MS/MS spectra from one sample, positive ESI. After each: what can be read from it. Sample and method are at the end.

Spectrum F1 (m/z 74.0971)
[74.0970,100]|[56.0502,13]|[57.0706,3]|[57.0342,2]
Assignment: Composition C4H12N+; not identified further. RT = 9.0 min

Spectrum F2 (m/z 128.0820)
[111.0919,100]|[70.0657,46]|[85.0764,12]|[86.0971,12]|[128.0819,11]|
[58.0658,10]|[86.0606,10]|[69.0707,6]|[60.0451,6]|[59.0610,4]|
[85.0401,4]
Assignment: Tentative composition C5H10N3O+. RT = 12.0 min

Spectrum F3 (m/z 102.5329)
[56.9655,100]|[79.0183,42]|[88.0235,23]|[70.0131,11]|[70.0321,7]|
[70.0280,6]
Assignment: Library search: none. No formula scored well. RT = 7.6 min

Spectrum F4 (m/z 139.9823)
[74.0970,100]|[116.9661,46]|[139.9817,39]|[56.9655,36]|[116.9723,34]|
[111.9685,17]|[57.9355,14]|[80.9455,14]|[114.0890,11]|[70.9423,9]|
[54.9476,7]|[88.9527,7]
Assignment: Likely inorganic or metal-containing ion. RT = 12.5 min

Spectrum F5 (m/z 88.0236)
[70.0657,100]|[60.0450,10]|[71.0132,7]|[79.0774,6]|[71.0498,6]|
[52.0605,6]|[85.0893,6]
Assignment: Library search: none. No formula scored well. RT = 7.2 min

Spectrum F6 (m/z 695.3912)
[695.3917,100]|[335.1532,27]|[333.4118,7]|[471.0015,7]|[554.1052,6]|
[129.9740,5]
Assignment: Tentative composition C39H60KO8+. This ion alone may not settle the call. RT = 8.1 min

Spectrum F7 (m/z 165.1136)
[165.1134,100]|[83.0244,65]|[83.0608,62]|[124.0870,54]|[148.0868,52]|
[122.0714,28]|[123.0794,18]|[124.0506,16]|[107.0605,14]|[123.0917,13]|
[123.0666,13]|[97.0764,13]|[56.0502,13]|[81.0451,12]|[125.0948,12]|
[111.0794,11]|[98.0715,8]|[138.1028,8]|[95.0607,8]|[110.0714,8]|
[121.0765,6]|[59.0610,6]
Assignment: Composition C8H13N4+; not identified further. RT = 11.6 min.
Annotated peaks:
- 56.0502 = C3H6N+
- 59.0610 = C2H7N2+
- 81.0451 = C4H5N2+ (C4H8N2 lost)
- 83.0608 = C4H7N2+ (C4H6N2 lost)
- 95.0607 = C5H7N2+ (C3H6N2 lost)
- 97.0764 = C5H9N2+ (C3H4N2 lost)
- 98.0715 = C4H8N3+ (C4H5N lost)
- 107.0605 = C6H7N2+ (C2H6N2 lost)
- 110.0714 = C5H8N3+ (C3H5N lost)
- 121.0765 = C7H9N2+ (CH4N2 lost)
- 122.0714 = C6H8N3+ (C2H5N lost)
- 123.0666 = C5H7N4+ (C3H6 lost)
- 123.0794 = C6H9N3+•
- 123.0917 = C7H11N2+ (CH2N2 lost)
- 124.0870 = C6H10N3+ (C2H3N lost)
- 138.1028 = C7H12N3+ (HCN lost)
- 148.0868 = C8H10N3+ (NH3 lost)
- 165.1134 = precursor

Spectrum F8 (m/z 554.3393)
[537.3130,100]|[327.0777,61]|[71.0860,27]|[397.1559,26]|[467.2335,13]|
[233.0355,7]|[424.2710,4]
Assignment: Tentative composition C33H49NO4P+. RT = 9.7 min.
Annotated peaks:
- 71.0860 = C5H11+
- 233.0355 = C12H10O3P+
- 327.0777 = C18H16O4P+
- 397.1559 = C23H26O4P+
- 467.2335 = C28H36O4P+ (C5H13N lost)
- 537.3130 = C33H46O4P+ (NH3 lost)
Possible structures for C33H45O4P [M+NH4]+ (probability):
- 0.46 tris[4-(2-methylbutan-2-yl)phenyl] phosphate, CCC(C)(C)c1ccc(OP(=O)(Oc2ccc(C(C)(C)CC)cc2)Oc2ccc(C(C)(C)CC)cc2)cc1
- 0.05 tris(4-pentylphenyl) phosphate, CCCCCc1ccc(OP(=O)(Oc2ccc(CCCCC)cc2)Oc2ccc(CCCCC)cc2)cc1
- 0.49 none of these

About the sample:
MS platform: Q Exactive Plus
Sample: extract: methanol/dichloromethane/ethyl acetate/acetonitrile 1:1:1:1; setting: city: Newalla; method: C18 reverse phase, positive mode, Q Exactive Plus; material: backyard soil; state: OK
Dataset: Universtiy of Oklahoma USA soils 2019
